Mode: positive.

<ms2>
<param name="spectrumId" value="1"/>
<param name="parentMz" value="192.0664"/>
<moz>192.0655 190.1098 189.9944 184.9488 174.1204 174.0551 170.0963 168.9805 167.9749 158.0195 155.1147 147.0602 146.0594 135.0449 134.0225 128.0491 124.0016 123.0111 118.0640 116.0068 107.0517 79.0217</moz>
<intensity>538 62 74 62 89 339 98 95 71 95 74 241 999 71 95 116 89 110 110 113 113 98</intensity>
<ion>"C10H10NO3+ precursor" "" "" "" "" "C10H8NO2+ (H2O lost)" "" "" "" "" "" "" "C9H8NO+ (CH2O2 lost)" "" "C7H4NO2+ (C3H6O lost)" "C9H6N+ (CH2O2 + H2O lost)" "" "" "C8H8N+ (C2H2O3 lost)" "" "" ""</ion>
</ms2>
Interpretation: Likely formula C10H9NO3 ([M+H]+, ion C10H10NO3+). Estimated probability 0.87. RT 2.5 min.
Structure candidates for C10H9NO3 [M+H]+, most likely first: (2-oxo-2,3-dihydro-1H-indol-3-yl)acetic acid, O=C(O)CC1C(O)=Nc2ccccc21, p=0.15; 2-oxo-1,2,3,4-tetrahydroquinoline-4-carboxylic acid, O=C(O)C1CC(O)=Nc2ccccc21, p=0.04; other, p=0.81

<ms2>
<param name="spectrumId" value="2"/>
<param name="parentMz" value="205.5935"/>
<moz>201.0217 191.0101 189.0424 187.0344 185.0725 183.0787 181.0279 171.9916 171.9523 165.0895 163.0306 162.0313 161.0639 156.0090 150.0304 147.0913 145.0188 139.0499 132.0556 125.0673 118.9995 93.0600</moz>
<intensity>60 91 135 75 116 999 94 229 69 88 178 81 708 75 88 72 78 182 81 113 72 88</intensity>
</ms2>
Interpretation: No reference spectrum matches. Formula: undetermined. RT 2.6 min.

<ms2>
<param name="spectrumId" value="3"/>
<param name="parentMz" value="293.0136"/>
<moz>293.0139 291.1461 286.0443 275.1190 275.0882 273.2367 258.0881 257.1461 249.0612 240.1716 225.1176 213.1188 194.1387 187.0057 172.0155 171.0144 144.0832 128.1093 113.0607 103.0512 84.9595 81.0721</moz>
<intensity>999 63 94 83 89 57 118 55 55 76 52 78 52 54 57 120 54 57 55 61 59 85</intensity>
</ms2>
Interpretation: Tentative composition C9H10N4NaO2S2+. A better scan would help confirm this. RT 2.6 min.

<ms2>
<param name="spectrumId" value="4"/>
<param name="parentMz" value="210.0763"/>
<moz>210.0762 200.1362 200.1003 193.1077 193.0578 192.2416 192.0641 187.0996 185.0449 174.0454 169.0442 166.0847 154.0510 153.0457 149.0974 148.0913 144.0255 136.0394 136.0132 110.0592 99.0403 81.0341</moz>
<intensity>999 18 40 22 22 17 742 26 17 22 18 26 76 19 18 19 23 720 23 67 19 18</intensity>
<ion>"C10H12NO4+ precursor" "" "" "" "" "" "C10H10NO3+ (H2O lost)" "" "" "" "" "" "" "" "" "" "" "C7H6NO2+ (C3H6O2 lost)" "" "C6H8NO+" "" ""</ion>
</ms2>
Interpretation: [M+H]+ of C10H11NO4, probably 2-hydroxy-5-(propanoylamino)benzoic acid, CCC(=O)Nc1ccc(O)c(C(=O)O)c1. Class: Benzene and substituted derivatives. A better scan would help confirm this. Estimated probability 0.74. RT 2.6 min.
Structure candidates for C10H11NO4 [M+H]+, most likely first: 2-hydroxy-5-(propanoylamino)benzoic acid, CCC(=O)Nc1ccc(O)c(C(=O)O)c1, p=0.74; other, p=0.26

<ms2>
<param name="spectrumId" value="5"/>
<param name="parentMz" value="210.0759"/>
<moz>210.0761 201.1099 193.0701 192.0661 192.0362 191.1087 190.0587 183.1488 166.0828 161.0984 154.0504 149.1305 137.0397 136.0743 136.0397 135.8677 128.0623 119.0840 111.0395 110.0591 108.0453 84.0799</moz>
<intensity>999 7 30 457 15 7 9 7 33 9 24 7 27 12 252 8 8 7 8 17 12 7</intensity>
<ion>"C10H12NO4+ precursor" "" "" "C10H10NO3+ (H2O lost)" "" "" "" "" "" "" "C7H8NO3+ from *Nc1ccc(O)c(C(=O)O)c1" "" "" "" "C7H6NO2+ (C3H6O2 lost)" "" "" "" "" "" "" ""</ion>
</ms2>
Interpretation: [M+H]+ of C10H11NO4, probably 2-hydroxy-5-(propanoylamino)benzoic acid, CCC(=O)Nc1ccc(O)c(C(=O)O)c1. Class: Benzene and substituted derivatives. Estimated probability 0.74. RT 2.6 min.
Structure candidates for C10H11NO4 [M+H]+, most likely first: 2-hydroxy-5-(propanoylamino)benzoic acid, CCC(=O)Nc1ccc(O)c(C(=O)O)c1, p=0.74; 5-amino-2-hydroxy-3-propanoylbenzoic acid, CCC(=O)c1cc(N)cc(C(=O)O)c1O, p=0.05; other, p=0.21

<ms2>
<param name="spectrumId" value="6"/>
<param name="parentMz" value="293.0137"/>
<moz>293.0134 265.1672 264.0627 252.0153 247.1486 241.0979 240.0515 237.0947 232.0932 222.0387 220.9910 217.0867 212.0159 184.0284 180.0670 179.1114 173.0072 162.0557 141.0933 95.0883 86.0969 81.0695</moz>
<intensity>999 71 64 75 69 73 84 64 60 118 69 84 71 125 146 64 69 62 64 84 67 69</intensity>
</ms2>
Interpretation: Tentative composition C9H10N4NaO2S2+. A better scan would help confirm this. RT 2.6 min.

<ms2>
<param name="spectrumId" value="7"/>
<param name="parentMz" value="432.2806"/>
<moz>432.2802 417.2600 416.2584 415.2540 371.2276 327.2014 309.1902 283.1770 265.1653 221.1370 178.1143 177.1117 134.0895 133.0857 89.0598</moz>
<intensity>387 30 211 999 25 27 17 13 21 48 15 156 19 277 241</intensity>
<ion>"C18H42NO10+ precursor" "" "" "C18H39O10+ (NH3 lost)" "" "" "" "" "" "C10H21O5+ from *CCOCCOCCOCCOCCO" "" "C8H17O4+ from *CCOCCOCCOCCO" "" "C6H13O3+ from *CCOCCOCCO" "C4H9O2+ from *CCOCCO"</ion>
</ms2>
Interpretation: [M+NH4]+ of C18H38O10, probably Nonaethylene glycol, OCCOCCOCCOCCOCCOCCOCCOCCOCCO. Class: Organooxygen compounds. Estimated probability 0.87. RT 2.6 min.
Structure candidates for C18H38O10 [M+NH4]+, most likely first: Nonaethylene glycol, OCCOCCOCCOCCOCCOCCOCCOCCOCCO, p=0.87; other, p=0.13

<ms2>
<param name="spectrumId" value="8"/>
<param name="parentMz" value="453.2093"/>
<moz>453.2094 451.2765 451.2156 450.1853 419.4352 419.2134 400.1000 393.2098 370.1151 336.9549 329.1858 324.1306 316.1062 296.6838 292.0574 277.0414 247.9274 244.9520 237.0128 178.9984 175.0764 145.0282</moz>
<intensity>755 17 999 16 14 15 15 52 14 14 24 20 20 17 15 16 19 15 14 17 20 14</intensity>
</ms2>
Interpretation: Tentative composition C18H38KO10+. This ion alone may not settle the call. Much of the strong signal is not assigned to this ion. RT 2.6 min.

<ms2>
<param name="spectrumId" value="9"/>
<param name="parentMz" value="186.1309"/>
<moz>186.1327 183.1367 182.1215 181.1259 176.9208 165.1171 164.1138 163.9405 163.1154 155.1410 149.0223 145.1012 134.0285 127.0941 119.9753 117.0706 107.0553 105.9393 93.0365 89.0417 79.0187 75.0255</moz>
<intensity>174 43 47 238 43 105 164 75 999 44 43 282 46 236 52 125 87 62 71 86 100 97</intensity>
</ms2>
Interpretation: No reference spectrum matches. Formula: undetermined. RT 2.7 min.

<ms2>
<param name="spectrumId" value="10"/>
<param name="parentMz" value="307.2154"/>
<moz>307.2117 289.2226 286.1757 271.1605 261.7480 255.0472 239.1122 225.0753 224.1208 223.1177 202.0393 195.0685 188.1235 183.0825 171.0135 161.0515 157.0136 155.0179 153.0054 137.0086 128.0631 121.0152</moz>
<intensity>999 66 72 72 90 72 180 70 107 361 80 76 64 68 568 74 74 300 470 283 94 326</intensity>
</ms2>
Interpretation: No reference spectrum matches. Formula: undetermined. RT 2.7 min.

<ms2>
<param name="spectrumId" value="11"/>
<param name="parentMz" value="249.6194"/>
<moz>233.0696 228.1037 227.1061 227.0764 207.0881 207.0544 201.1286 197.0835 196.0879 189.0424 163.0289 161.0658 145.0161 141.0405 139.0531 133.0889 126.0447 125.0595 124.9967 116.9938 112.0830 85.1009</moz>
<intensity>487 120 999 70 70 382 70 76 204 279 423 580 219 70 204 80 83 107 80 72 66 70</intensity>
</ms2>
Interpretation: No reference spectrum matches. Formula: undetermined. RT 2.7 min.

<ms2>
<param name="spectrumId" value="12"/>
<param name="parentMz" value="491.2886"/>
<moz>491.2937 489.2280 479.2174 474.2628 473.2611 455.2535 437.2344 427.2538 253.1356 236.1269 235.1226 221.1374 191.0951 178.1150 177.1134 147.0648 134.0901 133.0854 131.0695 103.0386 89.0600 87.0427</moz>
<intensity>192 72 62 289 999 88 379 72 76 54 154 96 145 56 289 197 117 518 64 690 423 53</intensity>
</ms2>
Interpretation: Tentative composition C28H44O5P+. The call may need more than this one scan. RT 2.8 min.

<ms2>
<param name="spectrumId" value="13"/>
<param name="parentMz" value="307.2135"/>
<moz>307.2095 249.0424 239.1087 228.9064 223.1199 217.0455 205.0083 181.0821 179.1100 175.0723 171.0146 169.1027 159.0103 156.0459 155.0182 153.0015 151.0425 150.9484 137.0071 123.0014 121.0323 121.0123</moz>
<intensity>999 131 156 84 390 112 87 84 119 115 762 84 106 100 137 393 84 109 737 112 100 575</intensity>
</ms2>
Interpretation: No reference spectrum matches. Formula: undetermined. RT 2.8 min.

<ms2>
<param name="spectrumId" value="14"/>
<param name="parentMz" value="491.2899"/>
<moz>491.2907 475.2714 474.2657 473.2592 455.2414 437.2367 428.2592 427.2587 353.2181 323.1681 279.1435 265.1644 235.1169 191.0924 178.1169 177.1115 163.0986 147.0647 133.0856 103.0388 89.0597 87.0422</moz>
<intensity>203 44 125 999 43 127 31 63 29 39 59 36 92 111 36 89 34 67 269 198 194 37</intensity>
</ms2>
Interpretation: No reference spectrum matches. Formula: undetermined. Low-mass fragments fit 103.0388 C4H7O3+, 89.0597 C4H9O2+. Often a marker: 89.0597 (polyethylene glycol unit); isomers are possible. RT 2.8 min.

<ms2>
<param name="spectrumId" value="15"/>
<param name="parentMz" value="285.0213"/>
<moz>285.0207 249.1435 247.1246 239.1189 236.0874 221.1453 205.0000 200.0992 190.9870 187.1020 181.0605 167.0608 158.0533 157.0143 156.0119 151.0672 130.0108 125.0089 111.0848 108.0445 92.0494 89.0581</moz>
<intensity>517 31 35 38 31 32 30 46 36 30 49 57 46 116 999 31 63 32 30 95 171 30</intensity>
<ion>"C10H10ClN4O2S+ precursor" "" "" "" "" "" "" "" "" "" "" "" "" "" "C6H6NO2S+" "" "" "" "" "C6H6NO+" "C6H6N+" ""</ion>
</ms2>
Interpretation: Tentatively Sulfachloropyridazine, Nc1ccc(S(=O)(=O)Nc2ccc(Cl)nn2)cc1 (C10H9ClN4O2S, [M+H]+). Class: Benzene and substituted derivatives. Estimated probability 0.57. RT 2.8 min.
Structure candidates for C10H9ClN4O2S [M+H]+, most likely first: Sulfachloropyridazine, Nc1ccc(S(=O)(=O)Nc2ccc(Cl)nn2)cc1, p=0.57; Sulfaclozine, Nc1ccc(S(=O)(=O)Nc2cncc(Cl)n2)cc1, p=0.36; sulfachlorpyrazine, Nc1ccc(S(=O)(=O)Nc2cnc(Cl)cn2)cc1, p=0.03; other, p=0.04

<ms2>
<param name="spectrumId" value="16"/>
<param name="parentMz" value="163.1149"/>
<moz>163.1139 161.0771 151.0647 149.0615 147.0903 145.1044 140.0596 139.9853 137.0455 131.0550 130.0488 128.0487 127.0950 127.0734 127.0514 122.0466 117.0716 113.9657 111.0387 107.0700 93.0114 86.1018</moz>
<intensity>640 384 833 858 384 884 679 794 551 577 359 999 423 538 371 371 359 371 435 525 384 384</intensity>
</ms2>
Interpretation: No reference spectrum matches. Formula: undetermined. Mass differences fit H2O to 145.1044. RT 2.9 min.

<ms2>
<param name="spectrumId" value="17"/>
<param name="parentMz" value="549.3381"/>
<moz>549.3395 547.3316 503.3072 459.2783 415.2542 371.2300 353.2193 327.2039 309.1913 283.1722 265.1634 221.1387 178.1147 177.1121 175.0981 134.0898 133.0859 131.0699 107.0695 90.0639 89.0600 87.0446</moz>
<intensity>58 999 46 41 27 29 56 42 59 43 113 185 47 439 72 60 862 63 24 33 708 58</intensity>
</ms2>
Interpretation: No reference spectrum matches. Formula: undetermined. Low-mass fragments fit 133.0859 C6H13O3+, 89.0600 C4H9O2+, 87.0446 C4H7O2+. Often a marker: 133.0859 (polyethylene glycol unit), 89.0600 (polyethylene glycol unit); isomers are possible. RT 2.9 min.

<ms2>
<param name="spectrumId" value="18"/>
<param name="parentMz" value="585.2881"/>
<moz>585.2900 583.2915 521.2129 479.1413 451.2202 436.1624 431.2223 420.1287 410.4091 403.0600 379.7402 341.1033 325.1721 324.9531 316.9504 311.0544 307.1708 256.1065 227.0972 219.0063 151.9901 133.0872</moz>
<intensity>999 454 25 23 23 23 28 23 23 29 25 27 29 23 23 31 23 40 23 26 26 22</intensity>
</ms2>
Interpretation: Tentative composition C24H50KO13+. A better scan would help confirm this. RT 2.9 min.

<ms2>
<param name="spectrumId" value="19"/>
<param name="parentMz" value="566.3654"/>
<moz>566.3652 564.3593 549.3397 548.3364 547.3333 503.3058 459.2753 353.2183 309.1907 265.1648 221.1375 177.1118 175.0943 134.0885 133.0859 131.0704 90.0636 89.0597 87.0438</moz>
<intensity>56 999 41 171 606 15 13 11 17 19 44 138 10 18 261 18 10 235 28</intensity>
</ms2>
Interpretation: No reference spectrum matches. Formula: undetermined. Low-mass fragments fit 133.0859 C6H13O3+, 89.0597 C4H9O2+. Often a marker: 133.0859 (polyethylene glycol unit), 89.0597 (polyethylene glycol unit); isomers are possible. RT 2.9 min.

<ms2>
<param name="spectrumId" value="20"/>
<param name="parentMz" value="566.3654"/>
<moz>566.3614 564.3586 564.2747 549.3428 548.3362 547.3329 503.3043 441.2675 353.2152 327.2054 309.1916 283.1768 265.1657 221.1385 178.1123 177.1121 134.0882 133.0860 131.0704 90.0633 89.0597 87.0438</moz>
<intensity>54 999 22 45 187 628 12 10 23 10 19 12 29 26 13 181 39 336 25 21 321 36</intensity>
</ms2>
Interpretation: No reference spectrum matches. Formula: undetermined. Low-mass fragments fit 133.0860 C6H13O3+, 89.0597 C4H9O2+. Often a marker: 133.0860 (polyethylene glycol unit), 89.0597 (polyethylene glycol unit); isomers are possible. RT 2.9 min.

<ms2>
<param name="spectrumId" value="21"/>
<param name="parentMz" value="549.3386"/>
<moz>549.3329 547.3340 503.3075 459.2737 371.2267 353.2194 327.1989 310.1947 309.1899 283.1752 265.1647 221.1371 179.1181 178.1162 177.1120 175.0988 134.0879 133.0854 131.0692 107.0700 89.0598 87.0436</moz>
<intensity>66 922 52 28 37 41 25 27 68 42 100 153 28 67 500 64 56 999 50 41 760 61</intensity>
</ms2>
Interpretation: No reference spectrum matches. Formula: undetermined. Low-mass fragments fit 89.0598 C4H9O2+, 87.0436 C4H7O2+. Often a marker: 89.0598 (polyethylene glycol unit); isomers are possible. RT 2.9 min.

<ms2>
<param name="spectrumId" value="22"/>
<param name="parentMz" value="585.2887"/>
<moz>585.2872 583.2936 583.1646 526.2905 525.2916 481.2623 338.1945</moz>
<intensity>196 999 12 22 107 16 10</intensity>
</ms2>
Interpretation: Tentative composition C24H50KO13+. This ion alone may not settle the call. Much of the strong signal is not assigned to this ion. RT 2.9 min.

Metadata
Sample origin: Homo sapiens
Mass spectrometer: maXis impact HD
Method: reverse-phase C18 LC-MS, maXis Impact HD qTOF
Extract: 90% ethanol-water
Material: stool (fecal swab)
Project: American Gut Phase 1 - Metabolomics
Tags: human, stool, fecal, metabolome
Repository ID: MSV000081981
